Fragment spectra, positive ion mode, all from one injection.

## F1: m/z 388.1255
67.0544 16 C5H7+
70.0654 29 C4H8N+
79.0543 16 C6H7+
81.0699 17 C6H9+
84.0809 27 C5H10N+
86.0964 28 C5H12N+
93.0701 16 C7H9+
95.0853 15 C7H11+
110.0711 13 C5H8N3+
116.0707 26 C5H10NO2+
122.0712 40 C6H8N3+
129.1025 14
135.0663 71 C6H7N4+
137.0820 23 C6H9N4+
149.0822 36 C7H9N4+
193.0715 30
220.0829 21 C9H10N5O2+
222.0988 28 C9H12N5O2+
250.0934 100 C10H12N5O3+
257.1031 75 C13H13N4O2+
271.1182 16 C14H15N4O2+
285.0980 64 C14H13N4O3+
285.1332 13
299.1135 20 C15H15N4O3+
329.1240 46 C16H17N4O4+
342.1189 18 C16H16N5O4+
356.1353 47
388.1241 36 C17H18N5O6+ precursor
What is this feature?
Tentative composition C17H18N5O6+. Confidence 0.62. It comes off at 211 s.

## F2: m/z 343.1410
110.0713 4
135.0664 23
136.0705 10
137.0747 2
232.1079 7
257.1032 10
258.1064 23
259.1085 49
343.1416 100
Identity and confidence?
Small ions: 135.0664 C6H7N4+, 110.0713 C5H8N3+. Formula: undetermined. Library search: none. It comes off at 212 s.

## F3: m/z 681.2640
70.0653 4 C4H8N+
135.0663 6 C6H7N4+
257.1032 30 C13H13N4O2+
341.1356 100 C16H17N6O3+
366.1316 6 C17H16N7O3+
450.1631 37 C20H20N9O4+
What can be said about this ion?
Tentative composition C32H33N12O6+. This ion alone may not settle the call. Confidence 0.70. It comes off at 213 s.

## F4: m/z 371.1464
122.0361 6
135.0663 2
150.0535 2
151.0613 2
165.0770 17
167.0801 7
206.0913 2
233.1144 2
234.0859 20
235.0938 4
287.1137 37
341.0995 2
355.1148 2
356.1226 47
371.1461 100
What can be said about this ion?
Formula: undetermined. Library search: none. It comes off at 214 s.

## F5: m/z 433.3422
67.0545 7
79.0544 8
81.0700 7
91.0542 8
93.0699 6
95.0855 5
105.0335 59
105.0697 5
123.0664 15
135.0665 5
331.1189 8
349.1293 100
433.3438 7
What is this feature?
The ion is C26H45N2O3+. A better scan would help confirm this. It comes off at 214 s.

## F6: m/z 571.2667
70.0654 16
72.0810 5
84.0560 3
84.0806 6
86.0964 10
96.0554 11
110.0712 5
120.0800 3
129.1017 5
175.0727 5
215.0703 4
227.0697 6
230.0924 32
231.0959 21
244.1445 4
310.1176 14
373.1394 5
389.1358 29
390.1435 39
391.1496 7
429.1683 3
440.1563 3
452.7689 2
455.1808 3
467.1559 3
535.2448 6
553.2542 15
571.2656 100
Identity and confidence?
Losses from the precursor: 2 H2O to 535.2448. Small ions: 110.0712 C5H8N3+, 96.0554 C4H6N3+, 86.0964 C5H12N+, 84.0806 C5H10N+, 84.0560 C3H6N3+, 72.0810 C4H10N+, 70.0654 C4H8N+. Commonly read as 86.0964 (leucine or isoleucine immonium), 70.0654 (proline immonium), though other structures fit. Tentative formulas, best first: C31H35N6O5+ (89% of fragment height). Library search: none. It comes off at 214 s.

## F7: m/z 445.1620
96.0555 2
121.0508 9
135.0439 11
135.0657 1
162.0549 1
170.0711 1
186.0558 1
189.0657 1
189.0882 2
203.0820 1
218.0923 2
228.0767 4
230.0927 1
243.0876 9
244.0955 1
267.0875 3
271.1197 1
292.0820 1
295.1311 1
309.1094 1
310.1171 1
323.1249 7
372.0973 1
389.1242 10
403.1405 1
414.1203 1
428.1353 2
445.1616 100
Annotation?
Losses from the precursor: NH3 to 428.1353, CH5N to 414.1203. Tentative formulas, best first: C23H21N6O4+ (97% of fragment height). If right, neutral C23H20N6O4, [M+H]+. Under C23H21N6O4+: main product ions: 428.1353 C23H18N5O4+, 414.1203 C22H16N5O4+, 403.1405 C22H19N4O4+, 389.1242 C21H17N4O4+, 372.0973 C21H14N3O4+, 323.1249 C16H15N6O2+, 309.1094 C15H13N6O2+, 292.0820 C15H10N5O2+, 271.1197 C14H15N4O2+, 267.0875 C14H11N4O2+, 243.0876 C12H11N4O2+, 230.0927 C12H12N3O2+, 228.0767 C12H10N3O2+, 218.0923 C11H12N3O2+, 203.0820 C11H11N2O2+, 189.0882 C8H9N6+, 189.0657 C10H9N2O2+, 186.0558 C11H8NO2+, 170.0711 C10H8N3+, 162.0549 C9H8NO2+, 135.0439 C8H7O2+, 121.0508 C5H5N4+, 96.0555 C4H6N3+. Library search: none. It comes off at 215 s.

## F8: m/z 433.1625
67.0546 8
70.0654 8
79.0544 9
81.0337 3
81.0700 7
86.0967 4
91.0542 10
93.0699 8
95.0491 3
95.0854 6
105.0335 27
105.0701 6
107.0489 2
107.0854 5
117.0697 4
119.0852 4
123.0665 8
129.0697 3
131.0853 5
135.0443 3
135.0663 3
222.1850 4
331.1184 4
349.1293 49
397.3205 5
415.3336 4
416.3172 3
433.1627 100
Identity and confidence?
Small ions: 135.0663 C6H7N4+, 131.0853 C10H11+, 129.0697 C10H9+, 123.0665 C5H7N4+, 119.0852 C9H11+, 117.0697 C9H9+, 107.0854 C8H11+, 107.0489 C7H7O+, 105.0701 C8H9+, 95.0854 C7H11+, 95.0491 C6H7O+, 93.0699 C7H9+, 91.0542 C7H7+, 86.0967 C5H12N+, 81.0700 C6H9+, 81.0337 C5H5O+, 79.0544 C6H7+, 70.0654 C4H8N+, 67.0546 C5H7+. Commonly read as 91.0542 (benzyl or tropylium), 70.0654 (proline immonium), though other structures fit. Formula: undetermined. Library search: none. It comes off at 215 s.

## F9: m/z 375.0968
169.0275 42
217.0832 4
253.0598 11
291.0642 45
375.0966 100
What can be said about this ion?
Formula: undetermined. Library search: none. It comes off at 216 s.

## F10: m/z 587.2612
70.0653 8 C4H8N+
72.0808 4 C4H10N+
84.0556 3 C3H6N3+
84.0808 3 C5H10N+
86.0965 7 C5H12N+
96.0555 13 C4H6N3+
110.0708 3 C5H8N3+
165.0884 3 C6H9N6+
227.0700 5 C14H11O3+
310.1184 13 C17H16N3O3+
362.1504 7 C21H20N3O3+
373.1396 5
389.1354 5 C20H17N6O3+
390.1434 63 C20H18N6O3+•
391.1509 14 C20H19N6O3+
543.2346 6 C29H31N6O5+
552.2244 4 C31H30N5O5+
569.2501 9 C31H33N6O5+
587.2609 100 C31H35N6O6+ precursor
Best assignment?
Tentative composition C31H35N6O6+. Confidence 0.57. It comes off at 216 s.

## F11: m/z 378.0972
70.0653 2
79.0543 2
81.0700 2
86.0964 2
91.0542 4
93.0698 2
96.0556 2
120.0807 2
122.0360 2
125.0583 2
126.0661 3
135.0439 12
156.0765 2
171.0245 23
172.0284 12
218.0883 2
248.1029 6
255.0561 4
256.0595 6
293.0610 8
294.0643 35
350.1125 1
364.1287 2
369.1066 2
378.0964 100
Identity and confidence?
Small ions: 156.0765 C6H10N3O2+, 126.0661 C5H8N3O+, 120.0807 C8H10N+, 96.0556 C4H6N3+, 93.0698 C7H9+, 91.0542 C7H7+, 86.0964 C5H12N+, 81.0700 C6H9+, 79.0543 C6H7+, 70.0653 C4H8N+. Formula: undetermined. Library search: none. It comes off at 217 s.

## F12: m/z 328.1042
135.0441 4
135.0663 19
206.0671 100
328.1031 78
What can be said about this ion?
Tentative formulas, best first: C15H14N5O4+ (92% of fragment height). If right, neutral C15H13N5O4, [M+H]+. Under C15H14N5O4+: fragments: 206.0671 C8H8N5O2+, 135.0663 C6H7N4+, 135.0441 C8H7O2+. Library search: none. It comes off at 217 s.

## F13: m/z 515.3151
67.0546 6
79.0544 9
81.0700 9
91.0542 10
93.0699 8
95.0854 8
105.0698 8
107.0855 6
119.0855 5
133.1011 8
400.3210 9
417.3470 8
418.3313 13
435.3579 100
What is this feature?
Losses from the precursor: SO3 to 435.3579. Tentative formulas, best first: C26H47N2O6S+ (91% of fragment height). If right, neutral C26H43NO6S, [M+NH4]+. Under C26H47N2O6S+: main product ions: 435.3579 C26H47N2O3+, 418.3313 C26H44NO3+, 417.3470 C26H45N2O2+, 133.1011 C10H13+, 119.0855 C9H11+, 107.0855 C8H11+, 105.0698 C8H9+, 95.0854 C7H11+, 93.0699 C7H9+, 91.0542 C7H7+, 81.0700 C6H9+, 79.0544 C6H7+, 67.0546 C5H7+. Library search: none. It comes off at 217 s.

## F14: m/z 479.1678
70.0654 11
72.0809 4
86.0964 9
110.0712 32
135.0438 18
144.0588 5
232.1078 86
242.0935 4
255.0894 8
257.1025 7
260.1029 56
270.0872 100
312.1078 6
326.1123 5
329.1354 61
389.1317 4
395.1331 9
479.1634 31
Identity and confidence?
Small ions: 110.0712 C5H8N3+, 86.0964 C5H12N+, 70.0654 C4H8N+. Commonly read as 110.0712 (histidine immonium), though other structures fit. Tentative formulas, best first: C23H23N6O6+ (90% of fragment height). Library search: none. It comes off at 218 s.

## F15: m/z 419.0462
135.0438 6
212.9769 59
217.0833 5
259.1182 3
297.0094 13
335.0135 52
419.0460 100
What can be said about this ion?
Formula: undetermined. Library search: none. It comes off at 218 s.

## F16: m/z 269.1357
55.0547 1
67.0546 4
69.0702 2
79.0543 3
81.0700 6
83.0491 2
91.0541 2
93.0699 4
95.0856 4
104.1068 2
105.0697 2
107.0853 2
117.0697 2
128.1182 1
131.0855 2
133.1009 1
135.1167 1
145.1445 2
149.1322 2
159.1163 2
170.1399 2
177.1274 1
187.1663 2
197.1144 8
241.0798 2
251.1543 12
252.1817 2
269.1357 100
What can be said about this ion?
Small ions: 170.1399 C7H16N5+, 159.1163 C12H15+, 145.1445 C6H17N4+, 133.1009 C10H13+, 131.0855 C10H11+, 128.1182 C6H14N3+, 117.0697 C9H9+, 107.0853 C8H11+, 105.0697 C8H9+, 104.1068 C5H14NO+, 95.0856 C7H11+, 93.0699 C7H9+, 91.0541 C7H7+, 83.0491 C5H7O+, 81.0700 C6H9+, 79.0543 C6H7+, 69.0702 C5H9+, 67.0546 C5H7+, 55.0547 C4H7+. Commonly read as 104.1068 (choline), 91.0541 (benzyl or tropylium), though other structures fit. Formula: undetermined. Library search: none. It comes off at 222 s.

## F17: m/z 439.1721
60.0560 14
70.0653 2 C4H8N+
135.0442 8 C8H7O2+
135.0663 22 C6H7N4+
149.0596 42 C9H9O2+
190.0495 2 C10H8NO3+
207.0762 26 C10H11N2O3+
208.1079 15 C10H14N3O2+
232.0716 25 C11H10N3O3+
233.1031 16 C11H13N4O2+
249.0979 29 C11H13N4O3+
257.1030 37 C13H13N4O2+
274.0932 4 C12H12N5O3+
304.1283 2 C15H18N3O4+
379.1503 2 C19H19N6O3+
380.1233 2 C20H18N3O5+
422.1474 3
439.1720 100 C21H23N6O5+ precursor
What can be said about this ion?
Tentative composition C21H23N6O5+. Confidence 0.60. It comes off at 225 s.

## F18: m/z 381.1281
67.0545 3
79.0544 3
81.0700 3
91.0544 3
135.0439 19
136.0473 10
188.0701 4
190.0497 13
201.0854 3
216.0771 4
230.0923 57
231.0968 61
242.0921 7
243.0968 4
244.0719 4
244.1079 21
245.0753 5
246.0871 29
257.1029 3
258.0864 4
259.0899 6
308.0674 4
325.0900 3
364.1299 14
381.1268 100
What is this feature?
Small ions: 91.0544 C7H7+, 79.0544 C6H7+. Formula: undetermined. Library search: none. It comes off at 225 s.

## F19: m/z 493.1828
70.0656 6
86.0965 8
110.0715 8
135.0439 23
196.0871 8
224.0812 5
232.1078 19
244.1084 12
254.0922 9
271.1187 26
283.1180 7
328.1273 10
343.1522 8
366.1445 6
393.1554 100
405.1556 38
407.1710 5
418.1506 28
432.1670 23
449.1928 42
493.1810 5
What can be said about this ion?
Losses from the precursor: CO2 to 449.1928, C2H5NO2 to 418.1506. Small ions: 110.0715 C5H8N3+, 86.0965 C5H12N+, 70.0656 C4H8N+. Tentative formulas, best first: C24H25N6O6+ (100% of fragment height). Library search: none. It comes off at 225 s.

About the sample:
Source given for the study: environmental samples
Mass spectrometer: Q Exactive
Sample: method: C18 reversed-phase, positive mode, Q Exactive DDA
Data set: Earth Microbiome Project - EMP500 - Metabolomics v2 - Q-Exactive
